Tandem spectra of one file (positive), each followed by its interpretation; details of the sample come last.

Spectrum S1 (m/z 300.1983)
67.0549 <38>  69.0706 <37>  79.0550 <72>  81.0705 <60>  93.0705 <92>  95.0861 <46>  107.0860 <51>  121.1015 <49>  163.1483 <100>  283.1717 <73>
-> Small ions: 163.1483 C12H19+, 121.1015 C9H13+, 107.0860 C8H11+, 95.0861 C7H11+, 93.0705 C7H9+, 81.0705 C6H9+, 79.0550 C6H7+, 69.0706 C5H9+, 67.0549 C5H7+. It comes off at 2.7 min.

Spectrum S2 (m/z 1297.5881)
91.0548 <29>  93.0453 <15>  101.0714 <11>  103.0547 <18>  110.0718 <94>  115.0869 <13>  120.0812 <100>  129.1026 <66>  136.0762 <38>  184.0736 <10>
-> Small ions: 136.0762 C8H10NO+, 120.0812 C8H10N+, 115.0869 C5H11N2O+, 110.0718 C5H8N3+, 103.0547 C8H7+, 101.0714 C4H9N2O+, 93.0453 C5H5N2+, 91.0548 C7H7+. Often a marker: 136.0762 (tyrosine immonium), 120.0812 (phenylalanine immonium), 110.0718 (histidine immonium); isomers are possible. It comes off at 2.8 min.

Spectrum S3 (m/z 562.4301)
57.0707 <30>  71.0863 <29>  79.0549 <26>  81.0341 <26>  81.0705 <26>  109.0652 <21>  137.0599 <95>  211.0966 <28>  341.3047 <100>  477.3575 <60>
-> Ion C30H60NO8+, likely [M+NH4]+ of C30H56O8; structure open. It comes off at 3.4 min.
Fragment ions: 57.0707 = C4H9+; 71.0863 = C5H11+; 79.0549 = C6H7+; 81.0341 = C5H5O+; 81.0705 = C6H9+; 109.0652 = C7H9O+; 137.0599 = C8H9O2+; 211.0966 = C11H15O4+; 477.3575 = C29H49O5+ loss of CH11NO3

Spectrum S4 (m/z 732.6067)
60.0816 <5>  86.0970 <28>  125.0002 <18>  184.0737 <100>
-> Ion formula probably C41H84N2O6P+. What was isolated is the M+1 isotope of that ion. It comes off at 4.1 min.

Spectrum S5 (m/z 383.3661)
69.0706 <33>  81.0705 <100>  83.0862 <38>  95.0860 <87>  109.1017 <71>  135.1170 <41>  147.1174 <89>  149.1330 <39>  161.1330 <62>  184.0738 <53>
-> Small ions: 161.1330 C12H17+, 149.1330 C11H17+, 147.1174 C11H15+, 135.1170 C10H15+, 109.1017 C8H13+, 95.0860 C7H11+, 83.0862 C6H11+, 81.0705 C6H9+, 69.0706 C5H9+. It comes off at 4.3 min.

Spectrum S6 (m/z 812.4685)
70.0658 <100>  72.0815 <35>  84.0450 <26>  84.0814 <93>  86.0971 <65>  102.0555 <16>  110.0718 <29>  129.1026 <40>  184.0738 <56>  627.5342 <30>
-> Small ions: 129.1026 C6H13N2O+, 110.0718 C5H8N3+, 102.0555 C4H8NO2+, 86.0971 C5H12N+, 84.0814 C5H10N+, 84.0450 C4H6NO+, 72.0815 C4H10N+, 70.0658 C4H8N+. Often a marker: 110.0718 (histidine immonium), 84.0814 (lysine or pipecolate immonium), 84.0450 (glutamate or glutamine fragment); isomers are possible. It comes off at 6.0 min.

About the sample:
Sample origin: Mus musculus
Mass spectrometer: Q Exactive Plus
Preparation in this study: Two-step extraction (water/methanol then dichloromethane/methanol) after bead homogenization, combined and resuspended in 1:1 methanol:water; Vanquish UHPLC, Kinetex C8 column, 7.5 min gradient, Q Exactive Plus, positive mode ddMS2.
Latitude and longitude as deposited: 35.19 N, 97.44 W
Treatment: influenza A virus infection
Health: influenza
Material: lung tissue
Extract: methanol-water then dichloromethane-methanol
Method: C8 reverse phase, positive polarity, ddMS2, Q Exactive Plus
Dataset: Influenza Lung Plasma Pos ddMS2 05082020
